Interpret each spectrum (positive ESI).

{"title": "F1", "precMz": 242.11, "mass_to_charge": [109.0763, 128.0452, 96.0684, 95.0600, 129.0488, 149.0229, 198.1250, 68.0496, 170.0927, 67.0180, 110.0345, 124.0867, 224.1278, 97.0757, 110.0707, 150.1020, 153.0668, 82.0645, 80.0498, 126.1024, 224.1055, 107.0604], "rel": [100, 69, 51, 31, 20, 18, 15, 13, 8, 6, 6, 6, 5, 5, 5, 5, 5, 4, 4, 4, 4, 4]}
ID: By mass alone: 68.0496 C4H6N+. Formula: undetermined. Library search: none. Elutes at 8.1 min.

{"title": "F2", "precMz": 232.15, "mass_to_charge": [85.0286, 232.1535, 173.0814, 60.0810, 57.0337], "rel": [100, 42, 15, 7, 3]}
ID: By mass alone: 60.0810 C3H10N+. Formula: undetermined. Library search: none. Elutes at 7.9 min.

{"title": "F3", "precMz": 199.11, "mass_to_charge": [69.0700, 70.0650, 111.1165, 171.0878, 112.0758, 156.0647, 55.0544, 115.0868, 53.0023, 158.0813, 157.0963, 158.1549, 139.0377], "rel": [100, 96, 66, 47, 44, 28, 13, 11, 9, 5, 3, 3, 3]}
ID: By mass alone: 111.1165 C8H15+, 69.0700 C5H9+, 55.0544 C4H7+. Formula: undetermined. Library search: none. Elutes at 8.1 min.

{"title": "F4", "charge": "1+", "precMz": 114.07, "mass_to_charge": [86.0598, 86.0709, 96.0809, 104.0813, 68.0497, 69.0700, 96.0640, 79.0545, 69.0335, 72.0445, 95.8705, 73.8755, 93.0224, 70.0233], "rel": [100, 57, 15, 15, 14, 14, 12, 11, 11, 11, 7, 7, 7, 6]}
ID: Formula: undetermined. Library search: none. Elutes at 8.0 min.

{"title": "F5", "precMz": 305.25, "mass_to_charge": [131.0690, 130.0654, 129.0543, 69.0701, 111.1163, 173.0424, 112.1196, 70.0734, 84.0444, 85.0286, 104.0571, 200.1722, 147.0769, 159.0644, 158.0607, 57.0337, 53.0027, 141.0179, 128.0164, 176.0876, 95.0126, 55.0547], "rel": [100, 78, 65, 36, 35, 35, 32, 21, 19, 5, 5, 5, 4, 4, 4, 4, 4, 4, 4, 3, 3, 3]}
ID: By mass alone: 84.0444 C4H6NO+, 69.0701 C5H9+. Formula: undetermined. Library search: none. Elutes at 8.0 min.

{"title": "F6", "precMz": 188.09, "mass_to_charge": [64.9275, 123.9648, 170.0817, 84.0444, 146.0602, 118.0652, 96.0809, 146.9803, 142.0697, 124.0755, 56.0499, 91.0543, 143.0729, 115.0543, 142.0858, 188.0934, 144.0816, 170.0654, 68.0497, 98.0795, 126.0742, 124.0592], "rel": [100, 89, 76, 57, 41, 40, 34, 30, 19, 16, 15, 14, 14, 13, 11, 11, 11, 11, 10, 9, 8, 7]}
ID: By mass alone: 124.0755 C7H10NO+, 96.0809 C6H10N+, 84.0444 C4H6NO+, 68.0497 C4H6N+. Formula: undetermined. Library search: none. Elutes at 8.0 min.

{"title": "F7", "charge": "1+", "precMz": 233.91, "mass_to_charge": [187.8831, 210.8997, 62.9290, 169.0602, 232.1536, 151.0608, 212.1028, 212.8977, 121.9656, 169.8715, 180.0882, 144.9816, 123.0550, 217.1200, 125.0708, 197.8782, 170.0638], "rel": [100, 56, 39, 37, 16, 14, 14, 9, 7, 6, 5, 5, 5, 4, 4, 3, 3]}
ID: Likely inorganic or metal-containing ion. Elutes at 7.9 min.

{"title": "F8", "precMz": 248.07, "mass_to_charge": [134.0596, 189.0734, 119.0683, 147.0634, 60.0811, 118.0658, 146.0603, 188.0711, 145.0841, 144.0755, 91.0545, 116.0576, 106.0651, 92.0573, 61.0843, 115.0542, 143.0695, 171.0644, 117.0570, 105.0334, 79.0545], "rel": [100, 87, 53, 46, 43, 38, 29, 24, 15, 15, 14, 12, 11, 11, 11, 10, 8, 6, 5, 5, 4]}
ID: By mass alone: 115.0542 C9H7+, 106.0651 C7H8N+, 91.0545 C7H7+, 60.0811 C3H10N+. Formula: undetermined. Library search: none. Elutes at 8.0 min.

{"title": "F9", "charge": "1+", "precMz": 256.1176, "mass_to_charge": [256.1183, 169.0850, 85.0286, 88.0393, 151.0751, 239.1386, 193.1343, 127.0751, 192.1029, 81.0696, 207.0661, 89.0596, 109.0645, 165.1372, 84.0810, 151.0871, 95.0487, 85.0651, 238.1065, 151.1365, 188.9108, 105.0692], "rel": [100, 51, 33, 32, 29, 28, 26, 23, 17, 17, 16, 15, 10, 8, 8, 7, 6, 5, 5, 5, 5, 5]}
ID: By mass alone: 151.0871 C8H11N2O+, 127.0751 C7H11O2+, 109.0645 C7H9O+, 95.0487 C6H7O+, 89.0596 C4H9O2+, 88.0393 C3H6NO2+, 85.0651 C5H9O+, 85.0286 C4H5O2+, 84.0810 C5H10N+, 81.0696 C6H9+. Formula: undetermined. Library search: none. Elutes at 8.0 min.

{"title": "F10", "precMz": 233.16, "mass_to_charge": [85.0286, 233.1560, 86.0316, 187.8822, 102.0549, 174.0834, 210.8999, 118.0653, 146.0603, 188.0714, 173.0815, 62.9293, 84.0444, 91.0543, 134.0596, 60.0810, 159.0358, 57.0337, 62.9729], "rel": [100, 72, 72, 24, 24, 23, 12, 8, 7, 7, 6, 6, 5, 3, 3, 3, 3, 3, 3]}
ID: By mass alone: 102.0549 C4H8NO2+, 84.0444 C4H6NO+. Formula: undetermined. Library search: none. Elutes at 8.1 min.

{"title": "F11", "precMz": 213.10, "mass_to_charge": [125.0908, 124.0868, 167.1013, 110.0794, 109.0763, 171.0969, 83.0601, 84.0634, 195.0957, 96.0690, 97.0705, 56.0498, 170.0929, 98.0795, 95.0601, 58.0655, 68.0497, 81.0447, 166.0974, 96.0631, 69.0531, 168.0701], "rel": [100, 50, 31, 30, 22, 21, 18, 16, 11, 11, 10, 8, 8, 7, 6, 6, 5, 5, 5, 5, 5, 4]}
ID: By mass alone: 170.0929 C7H12N3O2+, 124.0868 C6H10N3+, 109.0763 C6H9N2+, 95.0601 C5H7N2+, 83.0601 C4H7N2+, 81.0447 C4H5N2+, 68.0497 C4H6N+, 58.0655 C3H8N+, 56.0498 C3H6N+. Formula: undetermined. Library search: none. Elutes at 8.0 min.

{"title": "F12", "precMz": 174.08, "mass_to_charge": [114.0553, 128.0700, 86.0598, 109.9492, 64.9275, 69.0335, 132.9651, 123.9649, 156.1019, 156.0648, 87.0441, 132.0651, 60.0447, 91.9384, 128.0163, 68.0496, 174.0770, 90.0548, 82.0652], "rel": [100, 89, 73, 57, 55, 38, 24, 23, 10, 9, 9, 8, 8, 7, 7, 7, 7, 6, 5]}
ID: By mass alone: 82.0652 C5H8N+, 68.0496 C4H6N+. Formula: undetermined. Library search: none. Elutes at 8.1 min.

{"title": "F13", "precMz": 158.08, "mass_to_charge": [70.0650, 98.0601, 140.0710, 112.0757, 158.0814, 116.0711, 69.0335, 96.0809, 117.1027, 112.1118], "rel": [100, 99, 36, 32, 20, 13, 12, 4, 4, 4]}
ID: By mass alone: 140.0710 C7H10NO2+, 116.0711 C5H10NO2+, 112.0757 C6H10NO+, 98.0601 C5H8NO+, 70.0650 C4H8N+, 69.0335 C4H5O+. Formula: undetermined. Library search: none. Elutes at 8.0 min.

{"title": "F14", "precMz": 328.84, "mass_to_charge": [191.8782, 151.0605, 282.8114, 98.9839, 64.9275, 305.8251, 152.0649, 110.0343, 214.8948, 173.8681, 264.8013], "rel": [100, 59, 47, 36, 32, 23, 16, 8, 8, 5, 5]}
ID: Likely inorganic or metal-containing ion. Elutes at 8.1 min.

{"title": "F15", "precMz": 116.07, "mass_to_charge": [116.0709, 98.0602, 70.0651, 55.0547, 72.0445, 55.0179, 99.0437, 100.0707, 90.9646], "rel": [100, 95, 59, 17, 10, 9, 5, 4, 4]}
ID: By mass alone: 98.0602 C5H8NO+, 72.0445 C3H6NO+, 70.0651 C4H8N+, 55.0547 C4H7+, 55.0179 C3H3O+. Formula: undetermined. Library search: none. Elutes at 8.0 min.

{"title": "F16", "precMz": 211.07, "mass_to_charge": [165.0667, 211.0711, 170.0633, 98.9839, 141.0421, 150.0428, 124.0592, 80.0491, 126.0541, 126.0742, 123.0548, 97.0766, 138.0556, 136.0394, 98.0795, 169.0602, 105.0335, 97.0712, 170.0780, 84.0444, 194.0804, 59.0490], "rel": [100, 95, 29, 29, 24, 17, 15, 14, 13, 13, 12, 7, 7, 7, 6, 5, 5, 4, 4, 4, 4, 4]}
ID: By mass alone: 123.0548 C6H7N2O+, 80.0491 C5H6N+. Formula: undetermined. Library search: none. Elutes at 8.0 min.

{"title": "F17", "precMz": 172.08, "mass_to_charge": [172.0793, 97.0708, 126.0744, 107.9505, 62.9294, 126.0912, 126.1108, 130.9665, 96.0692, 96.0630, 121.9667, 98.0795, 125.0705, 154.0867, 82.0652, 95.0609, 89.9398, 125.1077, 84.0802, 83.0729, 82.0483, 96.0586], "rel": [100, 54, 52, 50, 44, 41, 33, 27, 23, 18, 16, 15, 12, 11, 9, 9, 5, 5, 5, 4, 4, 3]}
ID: Composition C7H11N2O3+; not identified further. What was isolated is the M+1 isotope of that ion. Elutes at 8.1 min.

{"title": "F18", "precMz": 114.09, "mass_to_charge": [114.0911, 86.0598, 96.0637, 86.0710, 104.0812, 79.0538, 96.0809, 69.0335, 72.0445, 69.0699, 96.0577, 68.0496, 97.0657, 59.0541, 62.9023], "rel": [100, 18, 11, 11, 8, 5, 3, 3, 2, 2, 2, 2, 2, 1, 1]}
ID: By mass alone: 96.0809 C6H10N+, 86.0710 C3H8N3+, 86.0598 C4H8NO+, 72.0445 C3H6NO+, 69.0699 C5H9+, 69.0335 C4H5O+, 68.0496 C4H6N+. Formula: undetermined. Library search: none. Elutes at 8.0 min.

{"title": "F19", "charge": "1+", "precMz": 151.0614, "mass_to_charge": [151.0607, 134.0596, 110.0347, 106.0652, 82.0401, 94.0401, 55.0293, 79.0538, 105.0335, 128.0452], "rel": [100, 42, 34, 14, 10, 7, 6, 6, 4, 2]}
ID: By mass alone: 134.0596 C8H8NO+, 110.0347 C4H4N3O+, 106.0652 C7H8N+, 94.0401 C4H4N3+, 82.0401 C3H4N3+, 79.0538 C6H7+, 55.0293 C2H3N2+. Formula: undetermined. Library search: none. Elutes at 8.1 min.

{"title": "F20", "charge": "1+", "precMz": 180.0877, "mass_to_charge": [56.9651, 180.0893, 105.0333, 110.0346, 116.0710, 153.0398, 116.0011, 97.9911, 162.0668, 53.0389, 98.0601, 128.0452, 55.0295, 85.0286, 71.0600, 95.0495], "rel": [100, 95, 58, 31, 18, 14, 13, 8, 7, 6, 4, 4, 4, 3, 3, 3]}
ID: By mass alone: 116.0710 C5H10NO2+, 110.0346 C4H4N3O+. Formula: undetermined. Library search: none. Elutes at 7.9 min.

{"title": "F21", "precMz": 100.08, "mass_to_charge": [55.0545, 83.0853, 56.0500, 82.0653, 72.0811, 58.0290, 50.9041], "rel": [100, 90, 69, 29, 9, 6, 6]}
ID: Formula: undetermined. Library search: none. Elutes at 8.0 min.

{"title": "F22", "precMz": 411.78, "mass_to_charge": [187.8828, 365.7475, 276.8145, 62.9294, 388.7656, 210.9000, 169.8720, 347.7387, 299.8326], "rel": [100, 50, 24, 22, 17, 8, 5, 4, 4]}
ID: Likely inorganic or metal-containing ion. Elutes at 8.0 min.

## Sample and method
Source: Homo sapiens
Acquired on: Q Exactive
Preparation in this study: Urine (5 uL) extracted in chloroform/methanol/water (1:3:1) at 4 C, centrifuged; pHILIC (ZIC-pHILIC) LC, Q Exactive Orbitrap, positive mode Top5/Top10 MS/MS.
Material: urine
Method: pHILIC, Q Exactive, positive mode MS/MS
Smoking: NonSmoker
Extract: chloroform/methanol/water (1:3:1)
Clinical group: resistant hypertension patients
Data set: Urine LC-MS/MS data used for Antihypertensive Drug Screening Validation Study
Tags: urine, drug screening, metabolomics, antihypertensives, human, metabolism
